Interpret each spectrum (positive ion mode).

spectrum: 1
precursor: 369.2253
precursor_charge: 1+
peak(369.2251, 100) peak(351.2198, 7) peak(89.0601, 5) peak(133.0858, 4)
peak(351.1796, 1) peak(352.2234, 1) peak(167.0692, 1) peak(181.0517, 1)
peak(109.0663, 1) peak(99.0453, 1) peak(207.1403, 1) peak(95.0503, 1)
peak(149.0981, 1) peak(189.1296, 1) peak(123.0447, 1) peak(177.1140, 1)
Composition C18H34NaO6+; not identified further. This scan alone may not settle the call. It comes off at 130 s.

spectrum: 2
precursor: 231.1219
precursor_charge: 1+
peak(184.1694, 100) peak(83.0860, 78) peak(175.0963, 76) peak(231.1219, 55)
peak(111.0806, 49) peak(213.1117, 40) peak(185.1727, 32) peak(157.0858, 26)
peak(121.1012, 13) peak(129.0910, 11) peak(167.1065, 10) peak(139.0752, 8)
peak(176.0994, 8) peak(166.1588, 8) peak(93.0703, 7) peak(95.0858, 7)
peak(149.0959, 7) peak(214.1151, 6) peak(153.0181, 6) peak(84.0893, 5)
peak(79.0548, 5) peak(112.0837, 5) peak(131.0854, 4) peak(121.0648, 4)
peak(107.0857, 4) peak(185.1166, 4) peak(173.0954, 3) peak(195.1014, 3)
C11H19O5+; most likely C11H18O5 as [M+H]+. No structure assigned. Confidence 0.81. It comes off at 137 s.
Possible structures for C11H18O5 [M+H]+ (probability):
  8-(oxiran-2-ylmethoxy)-8-oxooctanoic acid, O=C(O)CCCCCCC(=O)OCC1CO1: 0.23
  not listed: 0.77
Assigned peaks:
  m/z 79.0548 C6H7+
  m/z 83.0860 C6H11+
  m/z 93.0703 C7H9+
  m/z 95.0858 C7H11+
  m/z 107.0857 C8H11+
  m/z 111.0806 C7H11O+
  m/z 121.0648 C8H9O+
  m/z 121.1012 C9H13+
  m/z 129.0910 C7H13O2+
  m/z 131.0854 C10H11+
  m/z 139.0752 C8H11O2+ loss of C3H8O3
  m/z 149.0959 C10H13O+ loss of CH6O4
  m/z 157.0858 C8H13O3+ loss of C3H6O2
  m/z 167.1065 C10H15O2+ loss of CH2O2 + H2O
  m/z 175.0963 C8H15O4+ loss of C3H4O
  m/z 213.1117 C11H17O4+ loss of H2O
  m/z 231.1219 C11H19O5+ precursor

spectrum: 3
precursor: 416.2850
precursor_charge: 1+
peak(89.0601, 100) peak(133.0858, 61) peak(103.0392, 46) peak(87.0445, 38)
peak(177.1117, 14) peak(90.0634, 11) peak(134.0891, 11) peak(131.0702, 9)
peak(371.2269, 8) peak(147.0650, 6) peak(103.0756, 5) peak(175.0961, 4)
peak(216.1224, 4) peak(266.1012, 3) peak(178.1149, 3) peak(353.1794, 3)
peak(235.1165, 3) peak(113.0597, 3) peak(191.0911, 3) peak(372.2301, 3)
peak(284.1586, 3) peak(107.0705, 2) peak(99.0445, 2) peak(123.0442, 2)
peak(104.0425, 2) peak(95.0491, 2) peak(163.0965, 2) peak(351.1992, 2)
C18H42NO9+; most likely C18H38O9 as [M+NH4]+. No structure assigned. Class: Organooxygen compounds. Confidence 0.76. It comes off at 126 s.
Assigned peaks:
  m/z 87.0445 C4H7O2+
  m/z 89.0601 C4H9O2+
  m/z 103.0392 C4H7O3+
  m/z 103.0756 C5H11O2+
  m/z 131.0702 C6H11O3+
  m/z 133.0858 C6H13O3+
  m/z 147.0650 C6H11O4+
  m/z 175.0961 C8H15O4+
  m/z 177.1117 C8H17O4+
  m/z 371.2269 C16H35O9+ loss of C2H7N

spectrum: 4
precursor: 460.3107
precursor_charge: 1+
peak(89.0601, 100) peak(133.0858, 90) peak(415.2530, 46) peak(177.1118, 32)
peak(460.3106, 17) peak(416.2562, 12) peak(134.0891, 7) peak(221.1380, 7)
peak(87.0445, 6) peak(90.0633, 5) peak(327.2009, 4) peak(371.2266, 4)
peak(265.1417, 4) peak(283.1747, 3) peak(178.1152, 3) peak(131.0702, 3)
Tentatively PEG-10EO, CCOCCOCCOCCOCCOCCOCCOCCOCCOCCO (C20H42O10, [M+NH4]+). Class: Organooxygen compounds. Confidence 0.55. It comes off at 128 s.
Possible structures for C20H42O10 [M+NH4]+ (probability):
  PEG-10EO, CCOCCOCCOCCOCCOCCOCCOCCOCCOCCO: 0.55
  not listed: 0.45
Assigned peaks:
  m/z 87.0445 C4H7O2+
  m/z 89.0601 C4H9O2+
  m/z 133.0858 C6H13O3+
  m/z 177.1118 C8H17O4+
  m/z 221.1380 C10H21O5+
  m/z 327.2009 C14H31O8+
  m/z 415.2530 C18H39O10+ loss of C2H7N
  m/z 460.3106 C20H46NO10+ precursor

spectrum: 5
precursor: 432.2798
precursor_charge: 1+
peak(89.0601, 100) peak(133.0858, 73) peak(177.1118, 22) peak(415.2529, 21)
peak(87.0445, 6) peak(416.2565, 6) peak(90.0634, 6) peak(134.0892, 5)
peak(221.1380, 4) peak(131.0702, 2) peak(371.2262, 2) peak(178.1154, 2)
Likely Nonaethylene glycol, OCCOCCOCCOCCOCCOCCOCCOCCOCCO (C18H38O10, [M+NH4]+). Class: Organooxygen compounds. Confidence 0.88. It comes off at 128 s.
Possible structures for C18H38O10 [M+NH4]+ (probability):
  Nonaethylene glycol, OCCOCCOCCOCCOCCOCCOCCOCCOCCO: 0.88
  not listed: 0.12
Assigned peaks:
  m/z 87.0445 C4H7O2+
  m/z 89.0601 C4H9O2+ (*CCOCCO)
  m/z 133.0858 C6H13O3+ (*CCOCCOCCO)
  m/z 177.1118 C8H17O4+ (*CCOCCOCCOCCO)
  m/z 221.1380 C10H21O5+ (*CCOCCOCCOCCOCCO)
  m/z 415.2529 C18H39O10+ loss of NH3

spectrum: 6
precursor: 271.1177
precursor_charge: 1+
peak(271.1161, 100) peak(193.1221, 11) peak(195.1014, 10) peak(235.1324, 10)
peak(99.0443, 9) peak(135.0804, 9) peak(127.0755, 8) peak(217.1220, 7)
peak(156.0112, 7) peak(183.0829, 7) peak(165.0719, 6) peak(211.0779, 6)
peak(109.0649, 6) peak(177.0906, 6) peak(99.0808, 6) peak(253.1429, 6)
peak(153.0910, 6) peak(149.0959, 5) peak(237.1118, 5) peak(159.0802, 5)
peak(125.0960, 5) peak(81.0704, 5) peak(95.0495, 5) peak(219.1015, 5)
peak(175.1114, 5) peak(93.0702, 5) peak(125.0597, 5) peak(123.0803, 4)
Tentative composition C13H19O6+. The call may need more than this one scan. Confidence 0.68. It comes off at 137 s.
Assigned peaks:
  m/z 81.0704 C6H9+
  m/z 93.0702 C7H9+
  m/z 95.0495 C6H7O+
  m/z 99.0443 C5H7O2+
  m/z 99.0808 C6H11O+
  m/z 109.0649 C7H9O+
  m/z 123.0803 C8H11O+
  m/z 125.0597 C7H9O2+
  m/z 125.0960 C8H13O+
  m/z 127.0755 C7H11O2+
  m/z 135.0804 C9H11O+
  m/z 149.0959 C10H13O+
  m/z 153.0910 C9H13O2+
  m/z 159.0802 C11H11O+
  m/z 175.1114 C12H15O+ loss of CH4O5
  m/z 177.0906 C11H13O2+ loss of C2H6O4
  m/z 193.1221 C12H17O2+ loss of CH2O4
  m/z 195.1014 C11H15O3+ loss of C2H4O3
  m/z 271.1161 C13H19O6+ precursor

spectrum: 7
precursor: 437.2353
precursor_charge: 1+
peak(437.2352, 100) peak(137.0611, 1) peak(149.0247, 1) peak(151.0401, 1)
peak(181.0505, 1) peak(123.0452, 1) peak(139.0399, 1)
Composition C18H38NaO10+; not identified further. Another ion of the same compound would help confirm this. It comes off at 134 s.

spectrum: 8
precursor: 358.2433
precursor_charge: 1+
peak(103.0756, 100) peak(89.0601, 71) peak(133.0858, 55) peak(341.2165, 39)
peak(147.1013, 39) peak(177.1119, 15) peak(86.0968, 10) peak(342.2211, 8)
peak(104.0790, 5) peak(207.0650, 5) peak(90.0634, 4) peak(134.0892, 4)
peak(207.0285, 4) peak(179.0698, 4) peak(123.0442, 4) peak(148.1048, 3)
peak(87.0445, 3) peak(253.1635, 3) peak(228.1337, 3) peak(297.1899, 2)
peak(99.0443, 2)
Likely COCCOCCOCCOCCOCCOCCOCCO (C15H32O8, [M+NH4]+). Class: Organooxygen compounds. Confidence 0.76. It comes off at 132 s.
Possible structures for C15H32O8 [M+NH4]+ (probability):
  COCCOCCOCCOCCOCCOCCOCCO: 0.76
  not listed: 0.24
Assigned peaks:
  m/z 89.0601 C4H9O2+
  m/z 103.0756 C5H11O2+ (*CCOCCOC)
  m/z 133.0858 C6H13O3+
  m/z 147.1013 C7H15O3+ (*CCOCCOCCOC)
  m/z 177.1119 C8H17O4+
  m/z 341.2165 C15H33O8+ loss of NH3

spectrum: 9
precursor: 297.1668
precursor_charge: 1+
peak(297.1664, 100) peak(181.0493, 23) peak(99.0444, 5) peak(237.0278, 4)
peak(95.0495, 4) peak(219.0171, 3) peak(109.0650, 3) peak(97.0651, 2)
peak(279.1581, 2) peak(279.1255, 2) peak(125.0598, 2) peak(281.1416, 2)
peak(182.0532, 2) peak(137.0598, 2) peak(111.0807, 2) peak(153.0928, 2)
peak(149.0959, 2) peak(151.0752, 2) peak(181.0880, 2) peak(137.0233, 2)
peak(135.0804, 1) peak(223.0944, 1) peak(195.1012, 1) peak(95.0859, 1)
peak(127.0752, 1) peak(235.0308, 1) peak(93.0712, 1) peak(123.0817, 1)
Tentative composition C14H26NaO5+. It comes off at 129 s.

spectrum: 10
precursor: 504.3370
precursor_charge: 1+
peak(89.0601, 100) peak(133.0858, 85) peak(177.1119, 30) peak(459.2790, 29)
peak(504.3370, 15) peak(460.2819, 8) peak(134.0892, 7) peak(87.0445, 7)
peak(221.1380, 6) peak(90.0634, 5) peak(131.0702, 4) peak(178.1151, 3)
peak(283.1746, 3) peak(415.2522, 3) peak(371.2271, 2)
Tentatively CCOCCOCCOCCOCCOCCOCCOCCOCCOCCOCCO (C22H46O11, [M+NH4]+). Class: Organooxygen compounds. Confidence 0.64. It comes off at 135 s.
Possible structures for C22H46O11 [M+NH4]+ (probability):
  CCOCCOCCOCCOCCOCCOCCOCCOCCOCCOCCO: 0.64
  OCCOCCOCCOCCOCCCCOCCOCCOCCOCCOCCO: 0.03
  not listed: 0.33
Assigned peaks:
  m/z 87.0445 C4H7O2+
  m/z 89.0601 C4H9O2+
  m/z 133.0858 C6H13O3+
  m/z 177.1119 C8H17O4+
  m/z 221.1380 C10H21O5+
  m/z 459.2790 C20H43O11+ loss of C2H7N
  m/z 504.3370 C22H50NO11+ precursor

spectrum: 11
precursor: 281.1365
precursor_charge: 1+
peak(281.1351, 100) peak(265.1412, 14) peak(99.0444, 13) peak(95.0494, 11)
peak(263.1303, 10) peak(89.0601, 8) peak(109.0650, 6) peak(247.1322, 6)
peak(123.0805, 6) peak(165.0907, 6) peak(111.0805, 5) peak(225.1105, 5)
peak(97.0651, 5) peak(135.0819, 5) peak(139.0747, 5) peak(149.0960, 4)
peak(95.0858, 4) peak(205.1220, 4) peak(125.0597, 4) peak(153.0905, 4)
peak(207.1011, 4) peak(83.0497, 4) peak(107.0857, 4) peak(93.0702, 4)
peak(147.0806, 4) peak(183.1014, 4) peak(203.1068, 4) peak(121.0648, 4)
Low-mass fragments fit 149.0960 C10H13O+, 125.0597 C7H9O2+, 123.0805 C8H11O+, 121.0648 C8H9O+, 111.0805 C7H11O+, 109.0650 C7H9O+, 107.0857 C8H11+, 99.0444 C5H7O2+, 97.0651 C6H9O+, 95.0858 C7H11+, 95.0494 C6H7O+, 93.0702 C7H9+, 89.0601 C4H9O2+, 83.0497 C5H7O+. It comes off at 137 s.

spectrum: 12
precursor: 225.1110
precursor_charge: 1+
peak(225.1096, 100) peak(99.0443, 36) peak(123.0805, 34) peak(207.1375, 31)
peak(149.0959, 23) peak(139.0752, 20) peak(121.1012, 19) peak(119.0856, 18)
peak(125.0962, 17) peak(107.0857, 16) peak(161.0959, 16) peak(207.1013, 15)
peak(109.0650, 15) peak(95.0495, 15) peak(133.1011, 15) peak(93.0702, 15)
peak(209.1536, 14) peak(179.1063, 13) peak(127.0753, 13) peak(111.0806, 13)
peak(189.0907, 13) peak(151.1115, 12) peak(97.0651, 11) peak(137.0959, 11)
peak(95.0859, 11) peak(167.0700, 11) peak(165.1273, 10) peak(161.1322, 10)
Mass differences fit H2O to 207.1013, 2 H2O to 189.0907, CH2O2 to 179.1063, CH2O2 + H2O to 161.0959. Low-mass fragments fit 165.1273 C11H17O+, 151.1115 C10H15O+, 149.0959 C10H13O+, 137.0959 C9H13O+, 133.1011 C10H13+, 127.0753 C7H11O2+, 125.0962 C8H13O+, 123.0805 C8H11O+, 121.1012 C9H13+, 119.0856 C9H11+, 111.0806 C7H11O+, 109.0650 C7H9O+, 107.0857 C8H11+, 99.0443 C5H7O2+, 97.0651 C6H9O+, 95.0859 C7H11+, 95.0495 C6H7O+, 93.0702 C7H9+. It comes off at 131 s.

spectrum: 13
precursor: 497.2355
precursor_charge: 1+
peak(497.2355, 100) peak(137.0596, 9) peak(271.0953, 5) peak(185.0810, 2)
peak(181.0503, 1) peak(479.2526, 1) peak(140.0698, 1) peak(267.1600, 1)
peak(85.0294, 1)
Tentatively decaethylene glycol, OCCOCCOCCOCCOCCOCCOCCOCCOCCOCCO (C20H42O11, [M+K]+). Another ion of the same compound would help confirm this. Confidence 0.55. It comes off at 136 s.
Assigned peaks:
  m/z 85.0294 C4H5O2+
  m/z 137.0596 C8H9O2+
  m/z 181.0503 C9H9O4+
  m/z 185.0810 C9H13O4+
  m/z 267.1600 C15H23O4+
  m/z 497.2355 C20H42KO11+ precursor

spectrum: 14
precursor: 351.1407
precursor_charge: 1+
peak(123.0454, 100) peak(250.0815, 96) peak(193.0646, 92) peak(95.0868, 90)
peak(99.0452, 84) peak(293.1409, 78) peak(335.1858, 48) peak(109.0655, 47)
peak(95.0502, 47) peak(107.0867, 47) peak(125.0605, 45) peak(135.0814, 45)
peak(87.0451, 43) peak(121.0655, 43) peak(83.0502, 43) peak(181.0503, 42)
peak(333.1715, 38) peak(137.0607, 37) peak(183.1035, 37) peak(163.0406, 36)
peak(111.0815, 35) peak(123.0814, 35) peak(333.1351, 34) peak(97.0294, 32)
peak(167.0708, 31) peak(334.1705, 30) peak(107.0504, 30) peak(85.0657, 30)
Low-mass fragments fit 167.0708 C9H11O3+. It comes off at 131 s.

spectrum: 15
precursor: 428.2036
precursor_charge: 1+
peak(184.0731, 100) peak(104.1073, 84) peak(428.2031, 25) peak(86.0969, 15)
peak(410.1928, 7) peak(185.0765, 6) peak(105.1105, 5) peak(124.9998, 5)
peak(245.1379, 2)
Probably LPC 9:1;O2, C17H34NO9P, as [M+H]+. Confidence 0.77. It comes off at 136 s.
Assigned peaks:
  m/z 86.0969 C5H12N+
  m/z 104.1073 C5H14NO+
  m/z 124.9998 C2H6O4P+
  m/z 184.0731 C5H15NO4P+
  m/z 410.1928 C17H33NO8P+ loss of H2O
  m/z 428.2031 C17H35NO9P+ precursor

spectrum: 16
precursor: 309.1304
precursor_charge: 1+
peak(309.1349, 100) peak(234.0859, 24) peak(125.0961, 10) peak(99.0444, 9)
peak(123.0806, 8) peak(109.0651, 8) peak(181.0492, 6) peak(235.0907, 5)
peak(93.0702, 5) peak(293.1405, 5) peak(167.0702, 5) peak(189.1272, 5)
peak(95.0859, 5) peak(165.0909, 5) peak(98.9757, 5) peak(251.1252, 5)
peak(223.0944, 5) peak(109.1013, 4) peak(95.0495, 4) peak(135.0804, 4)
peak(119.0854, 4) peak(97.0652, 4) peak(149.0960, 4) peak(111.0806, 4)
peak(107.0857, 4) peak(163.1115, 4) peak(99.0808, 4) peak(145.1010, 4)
Ranked ion formulas (unconfirmed): C14H22NaO6+ 0.09. Low-mass fragments fit 163.1115 C11H15O+, 149.0960 C10H13O+, 145.1010 C11H13+, 135.0804 C9H11O+, 125.0961 C8H13O+, 123.0806 C8H11O+, 119.0854 C9H11+, 111.0806 C7H11O+, 109.1013 C8H13+, 109.0651 C7H9O+, 107.0857 C8H11+, 99.0808 C6H11O+, 99.0444 C5H7O2+, 97.0652 C6H9O+, 95.0859 C7H11+, 95.0495 C6H7O+, 93.0702 C7H9+. It comes off at 137 s.

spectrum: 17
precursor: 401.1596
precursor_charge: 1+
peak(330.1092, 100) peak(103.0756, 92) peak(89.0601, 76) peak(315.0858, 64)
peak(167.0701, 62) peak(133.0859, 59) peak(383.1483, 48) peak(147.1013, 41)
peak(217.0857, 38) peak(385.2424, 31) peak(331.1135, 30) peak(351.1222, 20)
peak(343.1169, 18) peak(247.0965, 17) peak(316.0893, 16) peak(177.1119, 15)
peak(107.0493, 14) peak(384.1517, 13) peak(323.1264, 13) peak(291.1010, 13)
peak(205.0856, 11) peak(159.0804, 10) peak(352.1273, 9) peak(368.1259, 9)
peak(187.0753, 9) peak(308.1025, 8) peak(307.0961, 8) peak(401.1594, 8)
Likely calcium adduct ion: CaC16H29N2O7+. Confidence 0.58. It comes off at 138 s.

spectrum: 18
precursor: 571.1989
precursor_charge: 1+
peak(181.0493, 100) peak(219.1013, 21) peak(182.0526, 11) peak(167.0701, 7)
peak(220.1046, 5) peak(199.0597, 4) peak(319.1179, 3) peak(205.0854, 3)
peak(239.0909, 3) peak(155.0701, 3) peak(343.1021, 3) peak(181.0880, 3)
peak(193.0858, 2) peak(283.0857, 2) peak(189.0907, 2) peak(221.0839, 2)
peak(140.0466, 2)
C26H35O14+; most likely C26H34O14 as [M+H]+. No structure assigned. Confidence 0.88. It comes off at 138 s.
Assigned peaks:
  m/z 167.0701 C9H11O3+
  m/z 181.0493 C9H9O4+
  m/z 219.1013 C13H15O3+

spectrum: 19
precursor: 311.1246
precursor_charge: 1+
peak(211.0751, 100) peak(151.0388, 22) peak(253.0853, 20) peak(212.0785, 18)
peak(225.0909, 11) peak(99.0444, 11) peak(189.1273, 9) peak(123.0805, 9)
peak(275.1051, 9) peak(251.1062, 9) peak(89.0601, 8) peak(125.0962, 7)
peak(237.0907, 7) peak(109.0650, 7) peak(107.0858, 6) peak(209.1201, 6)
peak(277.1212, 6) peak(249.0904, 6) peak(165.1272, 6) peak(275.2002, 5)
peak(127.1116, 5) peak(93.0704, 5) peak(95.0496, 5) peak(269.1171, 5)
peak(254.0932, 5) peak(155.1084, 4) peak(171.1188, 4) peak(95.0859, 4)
Low-mass fragments fit 165.1272 C11H17O+, 127.1116 C8H15O+, 125.0962 C8H13O+, 123.0805 C8H11O+, 109.0650 C7H9O+, 107.0858 C8H11+, 99.0444 C5H7O2+, 89.0601 C4H9O2+. It comes off at 130 s.

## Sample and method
Listed for the study as a whole: Homo sapiens, environmental samples
MS platform: Orbitrap (Q-Exactive)
Study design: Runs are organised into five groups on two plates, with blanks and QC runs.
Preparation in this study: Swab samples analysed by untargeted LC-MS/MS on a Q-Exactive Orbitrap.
Material: swab
MassIVE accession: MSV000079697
